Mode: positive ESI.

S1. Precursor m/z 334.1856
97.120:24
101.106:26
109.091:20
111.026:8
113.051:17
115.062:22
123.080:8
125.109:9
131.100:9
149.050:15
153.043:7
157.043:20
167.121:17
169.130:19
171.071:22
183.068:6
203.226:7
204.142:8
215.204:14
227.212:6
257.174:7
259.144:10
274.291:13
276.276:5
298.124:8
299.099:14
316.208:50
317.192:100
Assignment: Tentative composition C15H28NO7+. This scan alone may not settle the call. Much of the strong signal is not assigned to this ion. Elutes at 14.1 min.

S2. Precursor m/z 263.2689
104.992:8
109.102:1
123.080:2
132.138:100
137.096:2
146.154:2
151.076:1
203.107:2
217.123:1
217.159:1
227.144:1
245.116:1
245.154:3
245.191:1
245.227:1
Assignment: Tentative composition C14H35N2O2+. Estimated probability 0.74. Elutes at 14.3 min.
Fragment ions: m/z 132.138 C7H18NO+ (C7H17NO lost)

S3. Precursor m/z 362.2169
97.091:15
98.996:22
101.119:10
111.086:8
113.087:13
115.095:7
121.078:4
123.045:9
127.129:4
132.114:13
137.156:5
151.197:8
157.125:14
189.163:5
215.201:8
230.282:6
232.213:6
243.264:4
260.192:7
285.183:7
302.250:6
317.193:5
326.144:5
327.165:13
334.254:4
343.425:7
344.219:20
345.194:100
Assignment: Ion formula C17H32NO7+; adduct and structure open. This scan alone may not settle the call. Elutes at 14.4 min.

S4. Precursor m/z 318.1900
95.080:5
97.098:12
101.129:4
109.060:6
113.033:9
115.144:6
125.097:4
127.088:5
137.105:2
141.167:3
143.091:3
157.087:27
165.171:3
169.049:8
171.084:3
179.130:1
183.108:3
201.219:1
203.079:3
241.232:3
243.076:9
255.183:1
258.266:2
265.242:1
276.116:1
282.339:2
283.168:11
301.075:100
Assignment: Ion formula C15H28NO6+; adduct and structure open. This scan alone may not settle the call. Much of the strong signal is not assigned to this ion. Elutes at 14.4 min.

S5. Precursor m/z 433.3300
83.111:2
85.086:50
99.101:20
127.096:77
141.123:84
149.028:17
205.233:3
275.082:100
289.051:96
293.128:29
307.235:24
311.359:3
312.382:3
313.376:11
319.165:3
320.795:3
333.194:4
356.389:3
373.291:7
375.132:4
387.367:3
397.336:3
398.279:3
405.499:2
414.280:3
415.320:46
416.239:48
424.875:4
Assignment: Tentative composition C27H45O4+. This scan alone may not settle the call. Much of the strong signal is not assigned to this ion. Elutes at 14.7 min.

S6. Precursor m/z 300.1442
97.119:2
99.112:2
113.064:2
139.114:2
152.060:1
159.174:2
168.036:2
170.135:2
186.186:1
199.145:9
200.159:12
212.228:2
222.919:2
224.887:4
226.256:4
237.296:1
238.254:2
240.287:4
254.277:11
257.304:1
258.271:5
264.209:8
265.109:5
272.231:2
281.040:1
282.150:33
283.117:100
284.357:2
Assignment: Tentative composition C14H22NO6+. Estimated probability 0.57. Elutes at 14.9 min.
Fragment ions: m/z 283.117 C14H19O6+ (NH3 lost)

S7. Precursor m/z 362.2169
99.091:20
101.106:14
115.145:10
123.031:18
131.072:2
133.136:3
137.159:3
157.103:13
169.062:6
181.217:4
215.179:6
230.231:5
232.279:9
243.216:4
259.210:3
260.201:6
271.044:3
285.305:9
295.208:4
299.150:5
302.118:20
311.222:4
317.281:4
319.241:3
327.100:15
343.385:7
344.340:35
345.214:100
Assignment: Ion formula C17H32NO7+; adduct and structure open. This scan alone may not settle the call. Much of the strong signal is not assigned to this ion. Elutes at 15.1 min.

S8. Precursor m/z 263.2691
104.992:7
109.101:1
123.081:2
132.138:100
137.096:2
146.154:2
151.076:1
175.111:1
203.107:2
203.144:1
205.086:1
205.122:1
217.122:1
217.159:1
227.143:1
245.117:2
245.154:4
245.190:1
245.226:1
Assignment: Tentative composition C14H35N2O2+. Estimated probability 0.74. Elutes at 15.1 min.
Fragment ions: m/z 132.138 C7H18NO+ (C7H17NO lost)

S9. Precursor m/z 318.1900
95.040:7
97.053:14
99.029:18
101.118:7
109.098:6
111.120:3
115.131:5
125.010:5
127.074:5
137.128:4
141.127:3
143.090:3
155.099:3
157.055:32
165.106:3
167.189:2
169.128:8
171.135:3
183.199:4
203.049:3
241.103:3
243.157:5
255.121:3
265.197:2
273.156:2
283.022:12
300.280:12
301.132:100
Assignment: Ion formula C15H28NO6+; adduct and structure open. This scan alone may not settle the call. Much of the strong signal is not assigned to this ion. Elutes at 15.3 min.

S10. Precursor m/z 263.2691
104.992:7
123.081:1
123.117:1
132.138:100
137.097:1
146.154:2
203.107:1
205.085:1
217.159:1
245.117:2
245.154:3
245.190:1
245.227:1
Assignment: Tentative composition C14H35N2O2+. Estimated probability 0.74. Elutes at 15.4 min.
Fragment ions: m/z 132.138 C7H18NO+ (C7H17NO lost)

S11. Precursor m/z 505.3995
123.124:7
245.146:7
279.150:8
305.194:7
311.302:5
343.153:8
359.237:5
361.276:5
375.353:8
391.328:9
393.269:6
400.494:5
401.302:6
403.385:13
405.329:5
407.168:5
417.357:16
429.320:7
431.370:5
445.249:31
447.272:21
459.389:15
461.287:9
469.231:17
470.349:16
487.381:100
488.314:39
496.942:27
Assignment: Tentative composition C30H53N2O4+. This scan alone may not settle the call. Much of the strong signal is not assigned to this ion. Elutes at 15.5 min.

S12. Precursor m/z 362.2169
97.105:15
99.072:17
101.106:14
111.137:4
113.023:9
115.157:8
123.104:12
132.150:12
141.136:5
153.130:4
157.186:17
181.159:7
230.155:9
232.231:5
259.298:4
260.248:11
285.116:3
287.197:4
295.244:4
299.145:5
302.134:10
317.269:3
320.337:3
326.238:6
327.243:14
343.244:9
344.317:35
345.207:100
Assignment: Ion formula C17H32NO7+; adduct and structure open. This scan alone may not settle the call. Much of the strong signal is not assigned to this ion. Elutes at 15.7 min.

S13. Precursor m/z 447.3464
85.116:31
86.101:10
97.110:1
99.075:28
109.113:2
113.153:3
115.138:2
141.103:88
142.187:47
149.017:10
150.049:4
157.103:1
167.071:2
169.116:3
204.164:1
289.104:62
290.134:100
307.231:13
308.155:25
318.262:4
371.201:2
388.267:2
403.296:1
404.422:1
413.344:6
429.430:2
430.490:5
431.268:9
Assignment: Tentative composition C28H47O4+. This scan alone may not settle the call. Much of the strong signal is not assigned to this ion. Elutes at 15.8 min.

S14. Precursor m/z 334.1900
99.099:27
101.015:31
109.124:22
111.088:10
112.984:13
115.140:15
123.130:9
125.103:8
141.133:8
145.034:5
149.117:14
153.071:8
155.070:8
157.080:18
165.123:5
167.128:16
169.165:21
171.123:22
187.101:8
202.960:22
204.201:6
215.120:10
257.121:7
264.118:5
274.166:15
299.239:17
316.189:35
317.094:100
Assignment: By mass alone: 155.070 C8H11O3+, 149.117 C7H17O3+. No formula scored well. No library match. Elutes at 16.1 min.

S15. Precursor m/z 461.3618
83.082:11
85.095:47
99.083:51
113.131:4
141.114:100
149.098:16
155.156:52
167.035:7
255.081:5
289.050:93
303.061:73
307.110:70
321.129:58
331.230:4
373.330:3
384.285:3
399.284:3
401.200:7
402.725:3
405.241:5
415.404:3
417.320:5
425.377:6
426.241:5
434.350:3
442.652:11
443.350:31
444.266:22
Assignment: Ion formula C29H49O4+; adduct and structure open. This scan alone may not settle the call. Much of the strong signal is not assigned to this ion. Elutes at 16.1 min.

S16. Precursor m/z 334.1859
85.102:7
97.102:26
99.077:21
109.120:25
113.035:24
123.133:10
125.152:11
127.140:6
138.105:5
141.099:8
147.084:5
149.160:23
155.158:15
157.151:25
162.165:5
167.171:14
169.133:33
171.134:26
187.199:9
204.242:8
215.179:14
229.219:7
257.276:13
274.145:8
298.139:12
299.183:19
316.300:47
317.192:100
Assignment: By mass alone: 113.035 C4H5N2O2+, 97.102 C7H13+. No formula scored well. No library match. Elutes at 16.3 min.

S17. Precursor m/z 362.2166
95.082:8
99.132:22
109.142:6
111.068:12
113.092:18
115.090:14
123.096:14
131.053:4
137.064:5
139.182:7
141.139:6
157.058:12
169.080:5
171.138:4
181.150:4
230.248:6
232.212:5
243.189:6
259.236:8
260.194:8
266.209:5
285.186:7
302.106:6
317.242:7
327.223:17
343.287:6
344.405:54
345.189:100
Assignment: Ion formula C17H32NO7+; adduct and structure open. This scan alone may not settle the call. Elutes at 16.3 min.

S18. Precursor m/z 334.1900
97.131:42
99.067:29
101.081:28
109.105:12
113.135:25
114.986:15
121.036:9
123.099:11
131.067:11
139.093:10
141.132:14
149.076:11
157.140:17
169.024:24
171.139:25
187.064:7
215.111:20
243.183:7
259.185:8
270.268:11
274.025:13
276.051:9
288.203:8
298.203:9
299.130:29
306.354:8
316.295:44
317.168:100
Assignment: By mass alone: 99.067 C3H7N4+. No formula scored well. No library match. Elutes at 16.5 min.

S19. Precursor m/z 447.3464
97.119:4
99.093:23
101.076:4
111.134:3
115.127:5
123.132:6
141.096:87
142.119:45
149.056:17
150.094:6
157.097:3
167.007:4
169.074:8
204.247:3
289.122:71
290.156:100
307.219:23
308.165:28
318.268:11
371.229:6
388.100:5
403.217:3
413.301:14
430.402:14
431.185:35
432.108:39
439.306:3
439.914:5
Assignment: Tentative composition C28H47O4+. This scan alone may not settle the call. Much of the strong signal is not assigned to this ion. Elutes at 16.5 min.

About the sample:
Acquired on: LTQ Velos ETD
Run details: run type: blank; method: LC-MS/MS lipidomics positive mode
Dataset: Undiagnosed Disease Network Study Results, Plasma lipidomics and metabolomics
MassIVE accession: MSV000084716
